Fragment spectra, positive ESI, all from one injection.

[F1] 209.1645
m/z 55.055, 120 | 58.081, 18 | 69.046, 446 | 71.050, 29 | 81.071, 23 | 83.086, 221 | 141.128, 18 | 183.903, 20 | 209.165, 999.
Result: [M+H]+ of C12H20N2O; best candidate, uncertain: 9-imidazol-1-ylnonan-2-one, CC(=O)CCCCCCCn1ccnc1. Confidence 0.68. RT = 1.5 min.
Assigned peaks: m/z 55.055 C4H7+ loss of C8H14N2O; m/z 69.046 C3H5N2+ loss of C9H16O; m/z 81.071 C6H9+ loss of C6H12N2O; m/z 83.086 C6H11+ loss of C6H10N2O; m/z 141.128 C9H17O+ loss of C3H4N2; m/z 209.165 C12H21N2O+ (precursor)
Structure candidates for C12H20N2O [M+H]+, most likely first: 0.68 9-imidazol-1-ylnonan-2-one, CC(=O)CCCCCCCn1ccnc1; 0.32 not listed

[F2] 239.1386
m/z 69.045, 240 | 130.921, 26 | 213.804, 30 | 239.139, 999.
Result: C12H19N2O3+; most likely C12H18N2O3 as [M+H]+. No structure assigned. Confidence 0.71. RT = 1.7 min.
Assigned peaks: m/z 69.045 C3H5N2+ loss of C9H14O3; m/z 239.139 C12H19N2O3+ (precursor)

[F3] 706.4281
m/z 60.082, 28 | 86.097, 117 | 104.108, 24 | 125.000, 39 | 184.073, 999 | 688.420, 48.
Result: Tentative composition C35H65NO11P+. RT = 1.5 min.
Assigned peaks: m/z 86.097 C5H12N+; m/z 688.420 C35H63NO10P+ loss of H2O

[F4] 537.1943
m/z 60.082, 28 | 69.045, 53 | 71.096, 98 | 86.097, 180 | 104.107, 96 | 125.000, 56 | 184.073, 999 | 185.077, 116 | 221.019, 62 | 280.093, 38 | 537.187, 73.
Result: Low-mass fragments fit 104.107 C5H14NO+, 86.097 C5H12N+, 69.045 C3H5N2+. RT = 1.5 min

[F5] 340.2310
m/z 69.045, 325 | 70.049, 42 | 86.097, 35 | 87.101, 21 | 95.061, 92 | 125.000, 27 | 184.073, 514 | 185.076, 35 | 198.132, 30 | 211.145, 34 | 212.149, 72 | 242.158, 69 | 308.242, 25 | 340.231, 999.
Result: Low-mass fragments fit 95.061 C5H7N2+, 86.097 C5H12N+, 69.045 C3H5N2+. RT = 1.7 min

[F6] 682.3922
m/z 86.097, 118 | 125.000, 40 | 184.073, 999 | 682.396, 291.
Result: Low-mass fragments fit 86.097 C5H12N+. Candidate ion formulas, none certain: C37H57NNaO9+ 0.33. RT = 1.6 min

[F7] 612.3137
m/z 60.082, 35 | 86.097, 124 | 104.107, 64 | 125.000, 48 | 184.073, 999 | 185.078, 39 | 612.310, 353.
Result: Low-mass fragments fit 104.107 C5H14NO+, 86.097 C5H12N+. RT = 1.7 min

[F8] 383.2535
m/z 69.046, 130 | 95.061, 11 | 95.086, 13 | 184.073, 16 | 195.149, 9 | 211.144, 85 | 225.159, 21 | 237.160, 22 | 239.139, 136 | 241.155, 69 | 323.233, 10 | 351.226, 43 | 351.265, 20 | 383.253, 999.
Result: Low-mass fragments fit 95.086 C7H11+, 95.061 C5H7N2+, 69.046 C3H5N2+. RT = 1.8 min

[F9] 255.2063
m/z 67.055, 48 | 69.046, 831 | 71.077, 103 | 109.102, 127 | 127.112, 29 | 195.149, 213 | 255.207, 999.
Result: Tentative composition C14H27N2O2+. Another ion of the same compound would help confirm this. Confidence 0.73. RT = 1.5 min.
Assigned peaks: m/z 67.055 C5H7+ loss of C9H20N2O2; m/z 69.046 C3H5N2+ loss of C11H22O2; m/z 109.102 C8H13+ loss of C6H14N2O2; m/z 195.149 C11H19N2O+ loss of C3H8O; m/z 255.207 C14H27N2O2+ (precursor)

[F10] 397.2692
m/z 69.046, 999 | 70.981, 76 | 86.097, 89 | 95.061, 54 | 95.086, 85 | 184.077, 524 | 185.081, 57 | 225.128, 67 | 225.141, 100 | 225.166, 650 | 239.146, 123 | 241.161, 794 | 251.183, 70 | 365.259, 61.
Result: Low-mass fragments fit 95.086 C7H11+, 95.061 C5H7N2+, 86.097 C5H12N+, 69.046 C3H5N2+. RT = 1.5 min

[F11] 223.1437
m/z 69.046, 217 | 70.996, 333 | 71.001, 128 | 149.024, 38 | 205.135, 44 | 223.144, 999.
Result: Tentative composition C12H19N2O2+. Confidence 0.52. RT = 1.7 min.
Assigned peaks: m/z 69.046 C3H5N2+ loss of C9H14O2; m/z 205.135 C12H17N2O+ loss of H2O; m/z 223.144 C12H19N2O2+ (precursor)

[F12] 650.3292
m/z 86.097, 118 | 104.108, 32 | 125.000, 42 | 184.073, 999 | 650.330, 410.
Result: Tentative composition C30H53NO12P+. Confidence 0.62. RT = 1.6 min.
Assigned peaks: m/z 86.097 C5H12N+; m/z 650.330 C30H53NO12P+ (precursor)
Structure candidates, most likely first: 0.26 C=CC1(C)CC(=O)C2(O)C(C)(O1)C(OCC(COP(=O)(O)OCC[N+](C)(C)C)OC(C)=O)C(O)C1C(C)(C)CCC(O)C12C as [M]+; 0.06 C=CC1(C)CC(=O)C2(O)C(C)(O1)C(OCC(COP(=O)([O-])OCC[N+](C)(C)C)OC(C)=O)C(O)C1C(C)(C)CCC(O)C12C as [M+H]+; 0.68 not listed

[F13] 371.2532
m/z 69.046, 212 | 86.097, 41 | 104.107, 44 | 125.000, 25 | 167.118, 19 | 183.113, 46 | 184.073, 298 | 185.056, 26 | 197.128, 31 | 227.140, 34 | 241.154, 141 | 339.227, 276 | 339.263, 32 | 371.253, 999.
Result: Low-mass fragments fit 104.107 C5H14NO+, 86.097 C5H12N+, 69.046 C3H5N2+. RT = 1.5 min

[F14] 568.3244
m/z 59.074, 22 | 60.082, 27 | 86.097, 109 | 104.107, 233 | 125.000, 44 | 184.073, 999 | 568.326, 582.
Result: Tentatively the lipid PC 18:1;O2 (C26H50NO10P, [M+H]+). Confidence 0.83. RT = 1.7 min.
Assigned peaks: m/z 86.097 C5H12N+; m/z 104.107 C5H14NO+; m/z 568.326 C26H51NO10P+ (precursor)

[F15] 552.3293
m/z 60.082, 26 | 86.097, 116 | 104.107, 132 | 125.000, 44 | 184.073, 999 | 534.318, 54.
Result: Tentatively the lipid LPC 18:2;O2 (C26H50NO9P, [M+H]+). Confidence 0.91. RT = 1.5 min.
Assigned peaks: m/z 86.097 C5H12N+; m/z 104.107 C5H14NO+

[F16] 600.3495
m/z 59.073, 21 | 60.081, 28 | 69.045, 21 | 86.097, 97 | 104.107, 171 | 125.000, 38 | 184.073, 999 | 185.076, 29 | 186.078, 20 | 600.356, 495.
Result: Low-mass fragments fit 104.107 C5H14NO+, 86.097 C5H12N+. RT = 1.6 min

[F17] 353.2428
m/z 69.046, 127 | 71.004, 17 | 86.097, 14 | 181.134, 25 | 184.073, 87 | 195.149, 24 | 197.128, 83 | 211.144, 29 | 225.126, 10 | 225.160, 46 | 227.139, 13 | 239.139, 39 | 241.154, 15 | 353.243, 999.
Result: Low-mass fragments fit 86.097 C5H12N+, 69.046 C3H5N2+. RT = 1.5 min

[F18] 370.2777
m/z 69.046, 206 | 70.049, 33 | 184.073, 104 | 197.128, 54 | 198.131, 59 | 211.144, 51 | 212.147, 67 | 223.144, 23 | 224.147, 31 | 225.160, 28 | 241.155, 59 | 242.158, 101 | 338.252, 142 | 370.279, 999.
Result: Losses from the precursor: CH4O to 338.252. Low-mass fragments fit 69.046 C3H5N2+. RT = 1.7 min

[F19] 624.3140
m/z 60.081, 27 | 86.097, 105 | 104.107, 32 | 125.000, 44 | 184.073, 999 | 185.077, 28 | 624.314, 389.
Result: Tentative composition C28H51NO12P+. Confidence 0.67. RT = 1.7 min.
Assigned peaks: m/z 86.097 C5H12N+; m/z 624.314 C28H51NO12P+ (precursor)

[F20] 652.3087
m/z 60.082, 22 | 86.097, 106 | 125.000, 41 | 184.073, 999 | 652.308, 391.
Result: Low-mass fragments fit 86.097 C5H12N+. Candidate ion formulas, none certain: C29H51NO13P+ 0.57; C34H47NNaO10+ 0.40. If right, neutral C29H50NO13P, [M+H]+. RT = 1.5 min

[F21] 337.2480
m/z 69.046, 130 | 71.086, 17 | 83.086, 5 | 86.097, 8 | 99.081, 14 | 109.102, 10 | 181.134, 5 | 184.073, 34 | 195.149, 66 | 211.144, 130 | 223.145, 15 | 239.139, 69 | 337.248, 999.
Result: Tentative composition C19H33N2O3+. Confidence 0.58. RT = 1.7 min.
Assigned peaks: m/z 69.046 C3H5N2+; m/z 71.086 C5H11+; m/z 83.086 C6H11+; m/z 86.097 C5H12N+; m/z 99.081 C6H11O+; m/z 109.102 C8H13+; m/z 195.149 C11H19N2O+ loss of C8H14O2; m/z 211.144 C11H19N2O2+ loss of C8H14O; m/z 223.145 C12H19N2O2+ loss of C7H14O; m/z 337.248 C19H33N2O3+ (precursor)

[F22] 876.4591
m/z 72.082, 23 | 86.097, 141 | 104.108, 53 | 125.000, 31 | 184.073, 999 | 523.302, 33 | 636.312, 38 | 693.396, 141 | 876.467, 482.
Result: Low-mass fragments fit 104.108 C5H14NO+, 86.097 C5H12N+. RT = 1.5 min

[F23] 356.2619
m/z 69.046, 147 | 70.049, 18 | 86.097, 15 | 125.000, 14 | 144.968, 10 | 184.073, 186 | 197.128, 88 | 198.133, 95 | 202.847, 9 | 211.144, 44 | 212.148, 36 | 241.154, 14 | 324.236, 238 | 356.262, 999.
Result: Losses from the precursor: CH4O to 324.236. Low-mass fragments fit 86.097 C5H12N+, 69.046 C3H5N2+. RT = 1.7 min

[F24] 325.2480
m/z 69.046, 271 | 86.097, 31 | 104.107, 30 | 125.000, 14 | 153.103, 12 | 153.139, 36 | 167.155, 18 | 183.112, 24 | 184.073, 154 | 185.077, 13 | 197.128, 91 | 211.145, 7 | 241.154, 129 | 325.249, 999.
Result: Low-mass fragments fit 167.155 C10H19N2+, 153.139 C9H17N2+, 104.107 C5H14NO+, 86.097 C5H12N+, 69.046 C3H5N2+. RT = 1.5 min

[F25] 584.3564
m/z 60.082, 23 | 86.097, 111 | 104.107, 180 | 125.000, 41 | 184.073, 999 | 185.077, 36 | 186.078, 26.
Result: Low-mass fragments fit 104.107 C5H14NO+, 86.097 C5H12N+. RT = 1.6 min

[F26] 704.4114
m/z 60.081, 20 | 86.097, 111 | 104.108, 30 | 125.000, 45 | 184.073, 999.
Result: Tentative composition C35H63NO11P+. RT = 1.5 min.
Assigned peaks: m/z 86.097 C5H12N+

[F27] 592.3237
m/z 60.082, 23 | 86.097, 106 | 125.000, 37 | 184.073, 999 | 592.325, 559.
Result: Low-mass fragments fit 86.097 C5H12N+. Candidate ion formulas, none certain: C28H51NO10P+ 0.69; C33H47NNaO7+ 0.13. If right, neutral C28H50NO10P, [M+H]+. RT = 1.8 min

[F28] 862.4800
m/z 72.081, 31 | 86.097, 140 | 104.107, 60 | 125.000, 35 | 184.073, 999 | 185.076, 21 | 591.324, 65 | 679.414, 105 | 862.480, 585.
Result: Low-mass fragments fit 104.107 C5H14NO+, 86.097 C5H12N+. RT = 1.5 min

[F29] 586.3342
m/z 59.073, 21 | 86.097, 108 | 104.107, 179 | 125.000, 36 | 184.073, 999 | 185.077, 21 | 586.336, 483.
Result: Low-mass fragments fit 104.107 C5H14NO+, 86.097 C5H12N+. RT = 1.5 min

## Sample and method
Acquired on: Q Exactive
Preparation in this study: Mouse whole brain chloroform lipid extract diluted 3x; reverse phase LC, Q Exactive, positive electrospray, MS/MS with inclusion list at several collision energies.
This injection: run type: standard; method: reverse phase LC, Q Exactive, positive mode; material: lipid standard mix
Title: MetaboLights MTBLS378 - GNPS FDR-controlled metabolite annotation for high-resolution imaging mass spectrometry imaging MS (LC-MS assay)
